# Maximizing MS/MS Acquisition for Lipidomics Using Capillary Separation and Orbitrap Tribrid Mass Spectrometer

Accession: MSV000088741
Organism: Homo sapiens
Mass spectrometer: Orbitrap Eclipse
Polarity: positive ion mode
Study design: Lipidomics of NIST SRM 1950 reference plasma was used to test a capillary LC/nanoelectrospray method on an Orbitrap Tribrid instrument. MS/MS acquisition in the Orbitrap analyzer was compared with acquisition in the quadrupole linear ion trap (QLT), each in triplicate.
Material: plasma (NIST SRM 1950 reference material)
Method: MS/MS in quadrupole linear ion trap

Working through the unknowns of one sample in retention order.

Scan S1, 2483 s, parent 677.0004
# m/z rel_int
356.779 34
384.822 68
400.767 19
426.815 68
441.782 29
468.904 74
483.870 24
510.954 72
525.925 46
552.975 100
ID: Likely inorganic or metal-containing ion. Confidence 0.65.

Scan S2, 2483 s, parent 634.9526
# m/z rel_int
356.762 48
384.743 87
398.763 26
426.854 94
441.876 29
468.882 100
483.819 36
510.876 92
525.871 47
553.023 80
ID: Likely inorganic or metal-containing ion. Confidence 0.65.

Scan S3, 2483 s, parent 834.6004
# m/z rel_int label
81.068 11
95.127 17
109.083 13
184.110 89 C6H19NO3P+
535.555 18
537.549 100
547.509 11
561.563 91
563.500 16 C36H67O4+
575.561 82
ID: A weak lead: PC 40:6, C48H84NO8P, [M+H]+. A better scan would help confirm this. Confidence 0.69.

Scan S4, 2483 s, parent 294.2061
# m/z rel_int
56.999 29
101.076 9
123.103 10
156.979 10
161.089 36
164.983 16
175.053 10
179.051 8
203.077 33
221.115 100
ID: Best ion formula, uncertain: C17H28NO3+. Some main peaks are unassigned, so the spectrum may be mixed.

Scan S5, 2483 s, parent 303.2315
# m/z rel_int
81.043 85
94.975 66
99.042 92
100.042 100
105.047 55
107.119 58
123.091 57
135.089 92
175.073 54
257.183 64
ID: Best ion formula, uncertain: C20H31O2+. A better scan would help confirm this. Some main peaks are unassigned, so the spectrum may be mixed.

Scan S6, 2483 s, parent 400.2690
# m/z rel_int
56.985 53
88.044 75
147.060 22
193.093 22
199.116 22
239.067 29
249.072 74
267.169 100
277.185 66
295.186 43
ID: Best ion formula, uncertain: C21H38NO6+. Some main peaks are unassigned, so the spectrum may be mixed.

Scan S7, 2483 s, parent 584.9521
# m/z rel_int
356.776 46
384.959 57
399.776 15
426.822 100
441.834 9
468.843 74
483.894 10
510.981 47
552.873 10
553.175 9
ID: Likely inorganic or metal-containing ion. Confidence 0.65.

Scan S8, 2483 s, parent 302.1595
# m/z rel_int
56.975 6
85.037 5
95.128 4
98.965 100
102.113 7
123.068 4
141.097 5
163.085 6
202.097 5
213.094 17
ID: Composition C14H24NO6+; not identified further. A better scan would help confirm this. Some main peaks are unassigned, so the spectrum may be mixed.

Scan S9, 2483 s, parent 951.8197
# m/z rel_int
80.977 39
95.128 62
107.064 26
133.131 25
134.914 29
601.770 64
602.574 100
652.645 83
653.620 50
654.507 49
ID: Best ion formula, uncertain: C61H108NO6+. What was isolated is the M+1 isotope of that ion.

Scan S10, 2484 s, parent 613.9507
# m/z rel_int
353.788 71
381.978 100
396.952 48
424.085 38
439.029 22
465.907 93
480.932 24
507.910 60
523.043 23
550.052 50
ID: Likely inorganic or metal-containing ion. Confidence 0.65.

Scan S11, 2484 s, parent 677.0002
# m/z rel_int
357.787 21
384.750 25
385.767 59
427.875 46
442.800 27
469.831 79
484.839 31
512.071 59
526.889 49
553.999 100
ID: Likely inorganic or metal-containing ion. Confidence 0.65.

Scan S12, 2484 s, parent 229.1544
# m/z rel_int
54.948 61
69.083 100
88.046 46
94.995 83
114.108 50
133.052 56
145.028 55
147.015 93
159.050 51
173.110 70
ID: Best ion formula, uncertain: C11H21N2O3+. A better scan would help confirm this. Some main peaks are unassigned, so the spectrum may be mixed.

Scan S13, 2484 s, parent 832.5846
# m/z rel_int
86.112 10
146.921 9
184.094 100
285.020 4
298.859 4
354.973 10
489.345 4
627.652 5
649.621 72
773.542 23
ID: Best ion formula, uncertain: C48H83NO8P+.

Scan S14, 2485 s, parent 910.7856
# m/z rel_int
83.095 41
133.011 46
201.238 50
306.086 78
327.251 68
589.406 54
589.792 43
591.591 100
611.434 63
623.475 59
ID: Composition C58H104NO6+; not identified further. Some main peaks are unassigned, so the spectrum may be mixed.

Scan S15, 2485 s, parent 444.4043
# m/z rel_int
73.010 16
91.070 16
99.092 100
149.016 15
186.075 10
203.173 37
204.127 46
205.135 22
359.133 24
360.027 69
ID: Best ion formula, uncertain: C26H54NO4+. A better scan would help confirm this. Some main peaks are unassigned, so the spectrum may be mixed.

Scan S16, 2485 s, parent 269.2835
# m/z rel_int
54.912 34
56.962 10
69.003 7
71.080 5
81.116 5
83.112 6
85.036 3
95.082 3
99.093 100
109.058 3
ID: Best ion formula, uncertain: C18H37O+. Possibly formed in the source. Some main peaks are unassigned, so the spectrum may be mixed.

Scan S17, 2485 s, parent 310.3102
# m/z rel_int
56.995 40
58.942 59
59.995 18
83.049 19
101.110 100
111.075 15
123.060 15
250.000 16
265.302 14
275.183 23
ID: Formula: undetermined. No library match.

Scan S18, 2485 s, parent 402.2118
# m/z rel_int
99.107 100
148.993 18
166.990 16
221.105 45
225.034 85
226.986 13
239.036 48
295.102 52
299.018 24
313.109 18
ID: Likely siloxane background ion. A better scan would help confirm this. Confidence 0.93.

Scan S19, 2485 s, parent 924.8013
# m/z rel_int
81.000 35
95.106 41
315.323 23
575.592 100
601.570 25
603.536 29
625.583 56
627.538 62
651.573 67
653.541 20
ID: Composition C59H106NO6+; not identified further.

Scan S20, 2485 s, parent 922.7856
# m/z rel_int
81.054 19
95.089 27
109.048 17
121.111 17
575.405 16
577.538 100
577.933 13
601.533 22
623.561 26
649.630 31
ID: Composition C59H104NO6+; not identified further.

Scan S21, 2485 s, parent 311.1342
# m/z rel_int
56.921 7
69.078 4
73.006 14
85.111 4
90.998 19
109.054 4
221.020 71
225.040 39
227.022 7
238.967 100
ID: Likely siloxane background ion. A better scan would help confirm this. Confidence 0.93.

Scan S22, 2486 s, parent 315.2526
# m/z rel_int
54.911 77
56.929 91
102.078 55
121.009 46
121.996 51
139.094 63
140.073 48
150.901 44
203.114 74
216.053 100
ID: Composition C18H35O4+; not identified further. A better scan would help confirm this. Some main peaks are unassigned, so the spectrum may be mixed.

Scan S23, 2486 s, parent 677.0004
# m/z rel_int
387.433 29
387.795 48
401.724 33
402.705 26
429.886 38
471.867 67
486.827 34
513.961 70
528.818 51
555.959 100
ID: Likely inorganic or metal-containing ion. Confidence 0.65.

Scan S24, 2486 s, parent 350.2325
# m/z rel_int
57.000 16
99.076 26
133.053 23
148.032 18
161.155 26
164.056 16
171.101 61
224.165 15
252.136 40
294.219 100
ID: Best ion formula, uncertain: C20H32NO4+.

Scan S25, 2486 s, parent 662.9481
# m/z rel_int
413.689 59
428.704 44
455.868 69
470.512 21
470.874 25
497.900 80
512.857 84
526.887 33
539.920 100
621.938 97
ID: Likely inorganic or metal-containing ion. Confidence 0.65.

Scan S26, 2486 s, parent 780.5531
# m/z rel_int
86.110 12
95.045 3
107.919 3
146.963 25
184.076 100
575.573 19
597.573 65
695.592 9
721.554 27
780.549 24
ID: Likely the lipid PC 36:5 (C44H78NO8P, [M+H]+).

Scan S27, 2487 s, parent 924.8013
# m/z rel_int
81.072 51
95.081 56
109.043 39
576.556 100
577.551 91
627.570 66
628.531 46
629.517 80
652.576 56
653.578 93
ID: Best ion formula, uncertain: C59H106NO6+.

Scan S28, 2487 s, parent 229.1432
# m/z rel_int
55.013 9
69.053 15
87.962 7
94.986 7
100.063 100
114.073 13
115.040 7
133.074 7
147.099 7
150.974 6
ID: Best ion formula, uncertain: C12H21O4+. This ion alone may not settle the call. Some main peaks are unassigned, so the spectrum may be mixed.

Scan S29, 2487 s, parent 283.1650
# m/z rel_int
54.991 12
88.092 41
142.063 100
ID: Best ion formula, uncertain: C14H23N2O4+. A better scan would help confirm this.

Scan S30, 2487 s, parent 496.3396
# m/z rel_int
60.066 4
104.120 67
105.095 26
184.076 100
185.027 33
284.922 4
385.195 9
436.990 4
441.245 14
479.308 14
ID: Best ion formula, uncertain: C24H51NO7P+.

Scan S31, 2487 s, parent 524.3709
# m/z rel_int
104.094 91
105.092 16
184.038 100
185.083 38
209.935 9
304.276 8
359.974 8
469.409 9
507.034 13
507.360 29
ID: Best ion formula, uncertain: C26H55NO7P+.

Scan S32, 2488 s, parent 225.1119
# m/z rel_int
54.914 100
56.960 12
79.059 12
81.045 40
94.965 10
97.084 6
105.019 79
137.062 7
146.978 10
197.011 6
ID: Composition C12H17O4+; not identified further. A better scan would help confirm this.

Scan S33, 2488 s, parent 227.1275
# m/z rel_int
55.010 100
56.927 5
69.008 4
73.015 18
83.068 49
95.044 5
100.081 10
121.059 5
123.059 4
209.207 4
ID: Best ion formula, uncertain: C12H19O4+. A better scan would help confirm this. Some main peaks are unassigned, so the spectrum may be mixed.

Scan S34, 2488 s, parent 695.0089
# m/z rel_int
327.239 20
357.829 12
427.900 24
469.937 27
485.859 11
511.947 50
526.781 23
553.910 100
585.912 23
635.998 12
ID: Likely inorganic or metal-containing ion. Confidence 0.65.
